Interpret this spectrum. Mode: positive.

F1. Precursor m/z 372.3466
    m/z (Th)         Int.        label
     95.0852          100     C7H11+
    319.2983           84 C22H39O+ loss of 2 H2O + NH3
    109.1008           83     C8H13+
    147.1152           76
    123.1164           70     C9H15+
    121.1017           55     C9H13+
    133.0997           53
    175.1473           52    C13H19+
    301.2904           51
    141.1288           47
    193.1577           45   C13H21O+
    137.0964           43    C9H13O+
    189.1627           42    C14H21+
    151.1099           39
    179.1414           38
    221.1891           34
     97.1005           31     C7H13+
    217.1990           31
What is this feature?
Ion formula probably C22H46NO3+. Eluted at 6.3 min.

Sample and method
MS platform: maXis
Run details: method: C18 reversed phase LC, maXis Q-TOF, ESI positive; run type: blank
Study: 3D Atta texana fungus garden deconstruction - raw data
Tags: Atta texana, Fungus-growing Atta texana
